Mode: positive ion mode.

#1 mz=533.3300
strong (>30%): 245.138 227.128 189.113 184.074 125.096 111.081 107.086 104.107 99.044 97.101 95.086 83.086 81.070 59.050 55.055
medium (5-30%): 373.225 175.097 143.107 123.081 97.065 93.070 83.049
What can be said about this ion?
By mass alone: 107.086 C8H11+, 104.107 C5H14NO+, 97.101 C7H13+, 95.086 C7H11+, 93.070 C7H9+, 83.086 C6H11+, 81.070 C6H9+, 59.050 C3H7O+, 55.055 C4H7+. Formula: undetermined. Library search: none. It comes off at 203 s.

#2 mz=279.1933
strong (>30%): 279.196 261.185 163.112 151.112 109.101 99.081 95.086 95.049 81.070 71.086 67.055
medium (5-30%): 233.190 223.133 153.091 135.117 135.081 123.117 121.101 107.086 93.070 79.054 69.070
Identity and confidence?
By mass alone: 123.117 C9H15+, 109.101 C8H13+, 95.086 C7H11+, 81.070 C6H9+, 79.054 C6H7+, 71.086 C5H11+, 69.070 C5H9+, 67.055 C5H7+. Formula: undetermined. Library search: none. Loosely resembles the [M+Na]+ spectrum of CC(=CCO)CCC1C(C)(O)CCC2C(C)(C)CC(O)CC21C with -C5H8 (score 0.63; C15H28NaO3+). It comes off at 199 s.

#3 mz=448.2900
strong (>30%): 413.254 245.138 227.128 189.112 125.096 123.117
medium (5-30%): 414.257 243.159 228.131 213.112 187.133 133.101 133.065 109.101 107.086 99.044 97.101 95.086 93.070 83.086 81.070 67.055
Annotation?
Tentative composition C22H42NO8+. It comes off at 200 s.
Annotated peaks: 413.254: C22H37O7+ loss of H2O + NH3 | 245.138: C12H21O5+ | 243.159: C13H23O4+ | 227.128: C12H19O4+ | 213.112: C11H17O4+ | 189.112: C9H17O4+ | 187.133: C10H19O3+ | 133.101: C10H13+ | 133.065: C9H9O+ | 123.117: C9H15+ | 109.101: C8H13+ | 107.086: C8H11+ | 99.044: C5H7O2+ | 97.101: C7H13+ | 95.086: C7H11+ | 93.070: C7H9+ | 83.086: C6H11+ | 81.070: C6H9+ | 67.055: C5H7+

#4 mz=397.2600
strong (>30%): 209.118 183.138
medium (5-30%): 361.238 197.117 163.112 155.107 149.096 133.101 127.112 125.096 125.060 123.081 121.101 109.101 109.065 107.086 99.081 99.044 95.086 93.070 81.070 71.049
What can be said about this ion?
C22H37O6+; most likely C22H36O6 as [M+H]+. No structure assigned. It comes off at 201 s.
Annotated peaks: 361.238: C22H33O4+ loss of 2 H2O | 209.118: C12H17O3+ | 197.117: C11H17O3+ | 183.138: C11H19O2+ | 163.112: C11H15O+ | 155.107: C9H15O2+ | 149.096: C10H13O+ | 133.101: C10H13+ | 127.112: C8H15O+ | 125.060: C7H9O2+ | 109.101: C8H13+ | 109.065: C7H9O+ | 107.086: C8H11+ | 99.081: C6H11O+ | 99.044: C5H7O2+ | 95.086: C7H11+ | 93.070: C7H9+ | 81.070: C6H9+ | 71.049: C4H7O+

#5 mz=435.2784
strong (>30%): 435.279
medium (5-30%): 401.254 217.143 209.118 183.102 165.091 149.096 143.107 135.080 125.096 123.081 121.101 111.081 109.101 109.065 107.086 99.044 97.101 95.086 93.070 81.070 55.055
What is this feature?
Ranked ion formulas (unconfirmed): C22H43O6S+ 0.72. The first would be C22H42O6S as [M+H]+. Assuming C22H43O6S+: peaks explained: 217.143 C11H21O4+, 209.118 C12H17O3+, 183.102 C10H15O3+, 165.091 C10H13O2+, 149.096 C10H13O+, 143.107 C8H15O2+, 135.080 C9H11O+, 111.081 C7H11O+, 109.101 C8H13+, 109.065 C7H9O+, 107.086 C8H11+, 99.044 C5H7O2+, 97.101 C7H13+, 95.086 C7H11+, 93.070 C7H9+, 81.070 C6H9+, 55.055 C4H7+. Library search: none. It comes off at 200 s.

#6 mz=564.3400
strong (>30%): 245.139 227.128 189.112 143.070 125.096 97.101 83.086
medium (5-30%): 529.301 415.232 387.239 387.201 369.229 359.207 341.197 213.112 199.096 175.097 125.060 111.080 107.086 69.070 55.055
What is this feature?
Tentative composition C27H50NO11+. It comes off at 199 s.
Annotated peaks: 529.301: C27H45O10+ loss of H2O + NH3 | 415.232: C21H35O8+ | 387.239: C20H35O7+ | 387.201: C19H31O8+ | 369.229: C20H33O6+ | 359.207: C18H31O7+ | 341.197: C18H29O6+ | 245.139: C12H21O5+ | 227.128: C12H19O4+ | 213.112: C11H17O4+ | 199.096: C10H15O4+ | 189.112: C9H17O4+ | 175.097: C8H15O4+ | 143.070: C7H11O3+ | 125.060: C7H9O2+ | 111.080: C7H11O+ | 107.086: C8H11+ | 97.101: C7H13+ | 83.086: C6H11+ | 69.070: C5H9+ | 55.055: C4H7+

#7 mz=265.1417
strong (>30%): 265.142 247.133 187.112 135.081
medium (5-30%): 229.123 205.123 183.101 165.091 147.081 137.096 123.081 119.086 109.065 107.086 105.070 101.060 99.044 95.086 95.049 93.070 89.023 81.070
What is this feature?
Tentative composition C15H21O4+. It comes off at 202 s.
Annotated peaks: 265.142: C15H21O4+ precursor | 247.133: C15H19O3+ loss of H2O | 229.123: C15H17O2+ loss of 2 H2O | 205.123: C13H17O2+ loss of C2H4O2 | 187.112: C13H15O+ loss of C2H6O3 | 183.101: C10H15O3+ loss of C5H6O | 165.091: C10H13O2+ | 147.081: C10H11O+ | 137.096: C9H13O+ | 135.081: C9H11O+ | 119.086: C9H11+ | 109.065: C7H9O+ | 107.086: C8H11+ | 105.070: C8H9+ | 101.060: C5H9O2+ | 99.044: C5H7O2+ | 95.086: C7H11+ | 95.049: C6H7O+ | 93.070: C7H9+ | 89.023: C3H5O3+ | 81.070: C6H9+

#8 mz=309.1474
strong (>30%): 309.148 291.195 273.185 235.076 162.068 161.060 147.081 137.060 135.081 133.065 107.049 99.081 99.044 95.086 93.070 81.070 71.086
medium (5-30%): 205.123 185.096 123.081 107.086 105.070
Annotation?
Tentative composition C20H21O3+. It comes off at 203 s.
Possible structures for C20H22O4 [M+H-H2O]+ (probability): Galeon, COc1cc2ccc1Oc1cc(ccc1O)CCC(=O)CCCC2 (0.11) | other (0.89)
Annotated peaks: 309.148: C20H21O3+ precursor | 235.076: C16H11O2+ loss of C4H10O | 205.123: C13H17O2+ | 185.096: C13H13O+ | 162.068: C10H10O2+• | 161.060: C10H9O2+ | 147.081: C10H11O+ | 137.060: C8H9O2+ | 135.081: C9H11O+ | 133.065: C9H9O+ | 107.086: C8H11+ | 107.049: C7H7O+ | 105.070: C8H9+ | 99.081: C6H11O+ | 99.044: C5H7O2+ | 95.086: C7H11+ | 93.070: C7H9+ | 81.070: C6H9+ | 71.086: C5H11+

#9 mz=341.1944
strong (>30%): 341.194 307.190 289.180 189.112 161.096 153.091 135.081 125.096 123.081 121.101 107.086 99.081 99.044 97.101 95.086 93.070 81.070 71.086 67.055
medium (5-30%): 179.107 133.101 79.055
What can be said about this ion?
Tentative composition C18H29O6+. A better scan would help confirm this. It comes off at 202 s.
Annotated peaks: 341.194: C18H29O6+ precursor | 189.112: C9H17O4+ | 179.107: C11H15O2+ | 161.096: C11H13O+ | 153.091: C9H13O2+ | 135.081: C9H11O+ | 133.101: C10H13+ | 107.086: C8H11+ | 99.081: C6H11O+ | 99.044: C5H7O2+ | 97.101: C7H13+ | 95.086: C7H11+ | 93.070: C7H9+ | 81.070: C6H9+ | 79.055: C6H7+ | 71.086: C5H11+ | 67.055: C5H7+

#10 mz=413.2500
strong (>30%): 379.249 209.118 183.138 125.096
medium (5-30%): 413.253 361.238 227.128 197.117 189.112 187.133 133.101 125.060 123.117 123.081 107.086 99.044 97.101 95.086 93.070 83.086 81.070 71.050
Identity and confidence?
By mass alone: 133.101 C10H13+, 123.117 C9H15+, 107.086 C8H11+, 97.101 C7H13+, 95.086 C7H11+, 93.070 C7H9+, 83.086 C6H11+, 81.070 C6H9+, 71.050 C4H7O+. Formula: undetermined. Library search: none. It comes off at 199 s.

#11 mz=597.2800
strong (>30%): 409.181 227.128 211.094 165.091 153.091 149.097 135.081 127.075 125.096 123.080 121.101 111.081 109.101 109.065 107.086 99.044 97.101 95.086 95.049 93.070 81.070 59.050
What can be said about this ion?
By mass alone: 149.097 C10H13O+, 111.081 C7H11O+, 109.101 C8H13+, 107.086 C8H11+, 99.044 C5H7O2+, 97.101 C7H13+, 95.086 C7H11+, 93.070 C7H9+, 81.070 C6H9+, 59.050 C3H7O+. Formula: undetermined. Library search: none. It comes off at 203 s.

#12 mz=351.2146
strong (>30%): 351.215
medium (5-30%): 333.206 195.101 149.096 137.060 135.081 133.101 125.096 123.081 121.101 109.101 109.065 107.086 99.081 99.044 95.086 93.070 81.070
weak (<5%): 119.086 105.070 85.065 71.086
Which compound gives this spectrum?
C18H32NaO5+; most likely C18H32O5 as [M+Na]+. No structure assigned. This ion alone may not settle the call. It comes off at 204 s.
Annotated peaks: 351.215: C18H32NaO5+ precursor | 333.206: C18H30NaO4+ loss of H2O | 195.101: C11H15O3+ | 149.096: C10H13O+ | 137.060: C8H9O2+ | 135.081: C9H11O+ | 133.101: C10H13+ | 119.086: C9H11+ | 109.101: C8H13+ | 109.065: C7H9O+ | 107.086: C8H11+ | 105.070: C8H9+ | 99.081: C6H11O+ | 99.044: C5H7O2+ | 95.086: C7H11+ | 93.070: C7H9+ | 85.065: C5H9O+ | 81.070: C6H9+ | 71.086: C5H11+

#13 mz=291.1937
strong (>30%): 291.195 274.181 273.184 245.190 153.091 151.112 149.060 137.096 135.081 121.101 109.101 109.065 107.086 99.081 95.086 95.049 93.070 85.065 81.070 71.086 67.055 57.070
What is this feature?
Tentative composition C18H27O3+. A better scan would help confirm this. It comes off at 201 s.
Annotated peaks: 291.195: C18H27O3+ precursor | 273.184: C18H25O2+ loss of H2O | 245.190: C17H25O+ loss of CH2O2 | 153.091: C9H13O2+ | 151.112: C10H15O+ | 149.060: C9H9O2+ | 137.096: C9H13O+ | 135.081: C9H11O+ | 109.101: C8H13+ | 109.065: C7H9O+ | 107.086: C8H11+ | 99.081: C6H11O+ | 95.086: C7H11+ | 95.049: C6H7O+ | 93.070: C7H9+ | 85.065: C5H9O+ | 81.070: C6H9+ | 71.086: C5H11+ | 67.055: C5H7+ | 57.070: C4H9+

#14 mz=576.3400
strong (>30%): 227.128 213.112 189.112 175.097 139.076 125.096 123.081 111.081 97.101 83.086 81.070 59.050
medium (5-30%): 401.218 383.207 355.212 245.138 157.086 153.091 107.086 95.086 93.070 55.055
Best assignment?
Tentative composition C28H50NO11+. It comes off at 200 s.
Annotated peaks: 401.218: C20H33O8+ | 383.207: C20H31O7+ | 355.212: C19H31O6+ | 245.138: C12H21O5+ | 227.128: C12H19O4+ | 213.112: C11H17O4+ | 189.112: C9H17O4+ | 175.097: C8H15O4+ | 157.086: C8H13O3+ | 153.091: C9H13O2+ | 139.076: C8H11O2+ | 111.081: C7H11O+ | 107.086: C8H11+ | 97.101: C7H13+ | 95.086: C7H11+ | 93.070: C7H9+ | 83.086: C6H11+ | 81.070: C6H9+ | 59.050: C3H7O+ | 55.055: C4H7+

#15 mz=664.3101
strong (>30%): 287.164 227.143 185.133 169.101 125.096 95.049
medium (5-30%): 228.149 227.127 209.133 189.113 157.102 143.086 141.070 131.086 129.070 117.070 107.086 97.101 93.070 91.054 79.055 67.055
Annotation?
Tentative composition C37H46NO10+. A better scan would help confirm this. It comes off at 199 s.
Annotated peaks: 287.164: C18H23O3+ | 227.143: C16H19O+ | 209.133: C16H17+ | 189.113: C9H17O4+ | 185.133: C14H17+ | 169.101: C13H13+ | 157.102: C12H13+ | 143.086: C11H11+ | 141.070: C11H9+ | 131.086: C10H11+ | 129.070: C10H9+ | 117.070: C9H9+ | 107.086: C8H11+ | 97.101: C7H13+ | 95.049: C6H7O+ | 93.070: C7H9+ | 91.054: C7H7+ | 79.055: C6H7+ | 67.055: C5H7+

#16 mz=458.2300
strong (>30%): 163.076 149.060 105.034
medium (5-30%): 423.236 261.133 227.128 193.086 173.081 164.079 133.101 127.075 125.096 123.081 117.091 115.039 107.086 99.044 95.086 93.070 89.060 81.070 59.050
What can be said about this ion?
By mass alone: 133.101 C10H13+, 117.091 C6H13O2+, 115.039 C5H7O3+, 107.086 C8H11+, 95.086 C7H11+, 93.070 C7H9+, 89.060 C4H9O2+, 81.070 C6H9+, 59.050 C3H7O+. Ranked ion formulas (unconfirmed): C24H32N3O6+ 0.14. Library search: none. It comes off at 203 s.

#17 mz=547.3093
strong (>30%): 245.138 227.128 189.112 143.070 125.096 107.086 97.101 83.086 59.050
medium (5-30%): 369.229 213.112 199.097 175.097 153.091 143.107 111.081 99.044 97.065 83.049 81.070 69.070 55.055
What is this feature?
Tentative composition C27H47O11+. It comes off at 199 s.
Annotated peaks: 369.229: C20H33O6+ | 245.138: C12H21O5+ | 227.128: C12H19O4+ | 213.112: C11H17O4+ | 199.097: C10H15O4+ | 189.112: C9H17O4+ | 175.097: C8H15O4+ | 153.091: C9H13O2+ | 143.107: C8H15O2+ | 143.070: C7H11O3+ | 111.081: C7H11O+ | 107.086: C8H11+ | 99.044: C5H7O2+ | 97.101: C7H13+ | 97.065: C6H9O+ | 83.086: C6H11+ | 83.049: C5H7O+ | 81.070: C6H9+ | 69.070: C5H9+ | 59.050: C3H7O+ | 55.055: C4H7+

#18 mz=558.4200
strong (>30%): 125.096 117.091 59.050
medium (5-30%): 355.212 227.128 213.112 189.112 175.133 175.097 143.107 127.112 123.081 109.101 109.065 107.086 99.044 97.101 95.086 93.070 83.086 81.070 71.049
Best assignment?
Likely PPG (9), CC(O)COC(C)COC(C)COC(C)COC(C)COC(C)COC(C)COC(C)COC(C)CO (C27H56O10, [M+NH4]+). Likely class: Organooxygen compounds. It comes off at 200 s.
Possible structures for C27H56O10 [M+NH4]+ (probability): PPG (9), CC(O)COC(C)COC(C)COC(C)COC(C)COC(C)COC(C)COC(C)COC(C)CO (0.87) | other (0.13)
Annotated peaks: 227.128: C12H19O4+ | 213.112: C11H17O4+ | 189.112: C9H17O4+ | 175.133: C9H19O3+ | 175.097: C8H15O4+ | 143.107: C8H15O2+ | 127.112: C8H15O+ | 117.091: C6H13O2+ | 109.101: C8H13+ | 109.065: C7H9O+ | 107.086: C8H11+ | 99.044: C5H7O2+ | 97.101: C7H13+ | 95.086: C7H11+ | 93.070: C7H9+ | 83.086: C6H11+ | 81.070: C6H9+ | 71.049: C4H7O+ | 59.050: C3H7O+

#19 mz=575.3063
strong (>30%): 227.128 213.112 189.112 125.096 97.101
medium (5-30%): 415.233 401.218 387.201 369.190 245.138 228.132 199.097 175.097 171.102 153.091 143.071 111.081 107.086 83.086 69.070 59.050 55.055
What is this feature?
Tentative composition C28H47O12+. It comes off at 202 s.
Annotated peaks: 415.233: C21H35O8+ | 401.218: C20H33O8+ | 387.201: C19H31O8+ | 369.190: C19H29O7+ | 245.138: C12H21O5+ | 227.128: C12H19O4+ | 213.112: C11H17O4+ | 199.097: C10H15O4+ | 189.112: C9H17O4+ | 175.097: C8H15O4+ | 171.102: C9H15O3+ | 153.091: C9H13O2+ | 143.071: C7H11O3+ | 111.081: C7H11O+ | 107.086: C8H11+ | 97.101: C7H13+ | 83.086: C6H11+ | 69.070: C5H9+ | 59.050: C3H7O+ | 55.055: C4H7+

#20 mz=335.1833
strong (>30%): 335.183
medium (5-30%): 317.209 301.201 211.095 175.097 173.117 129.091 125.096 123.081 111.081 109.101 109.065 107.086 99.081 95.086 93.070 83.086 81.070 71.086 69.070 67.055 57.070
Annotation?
C17H28NaO5+; most likely C17H28O5 as [M+Na]+. No structure assigned. It comes off at 201 s.
Annotated peaks: 335.183: C17H28NaO5+ precursor | 211.095: C9H16NaO4+ | 175.097: C8H15O4+ | 173.117: C9H17O3+ | 129.091: C7H13O2+ | 111.081: C7H11O+ | 109.101: C8H13+ | 109.065: C7H9O+ | 107.086: C8H11+ | 99.081: C6H11O+ | 95.086: C7H11+ | 93.070: C7H9+ | 83.086: C6H11+ | 81.070: C6H9+ | 71.086: C5H11+ | 69.070: C5H9+ | 67.055: C5H7+ | 57.070: C4H9+

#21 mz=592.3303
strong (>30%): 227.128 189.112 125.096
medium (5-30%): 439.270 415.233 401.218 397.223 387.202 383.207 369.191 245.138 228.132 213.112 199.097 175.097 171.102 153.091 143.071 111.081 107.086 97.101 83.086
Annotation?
Tentative composition C28H50NO12+. It comes off at 202 s.
Annotated peaks: 439.270: C24H39O7+ | 415.233: C21H35O8+ | 401.218: C20H33O8+ | 397.223: C21H33O7+ | 387.202: C19H31O8+ | 383.207: C20H31O7+ | 369.191: C19H29O7+ | 245.138: C12H21O5+ | 227.128: C12H19O4+ | 213.112: C11H17O4+ | 199.097: C10H15O4+ | 189.112: C9H17O4+ | 175.097: C8H15O4+ | 171.102: C9H15O3+ | 153.091: C9H13O2+ | 143.071: C7H11O3+ | 111.081: C7H11O+ | 107.086: C8H11+ | 97.101: C7H13+ | 83.086: C6H11+

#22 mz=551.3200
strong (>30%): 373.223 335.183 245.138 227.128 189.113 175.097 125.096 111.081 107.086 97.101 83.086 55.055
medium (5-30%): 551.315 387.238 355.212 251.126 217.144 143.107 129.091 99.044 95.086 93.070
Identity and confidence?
By mass alone: 129.091 C7H13O2+, 111.081 C7H11O+, 107.086 C8H11+, 97.101 C7H13+, 95.086 C7H11+, 93.070 C7H9+, 83.086 C6H11+, 55.055 C4H7+. Ranked ion formulas (unconfirmed): C28H48NaO9+ 0.23. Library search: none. It comes off at 200 s.

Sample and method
Organism or sample type: Homo sapiens
Instrument: Q Exactive
Sample metadata: method: C18 reverse phase, positive ESI, Q Exactive; extract: ethanol-water (9:1); material: arm skin swab; time: day 1
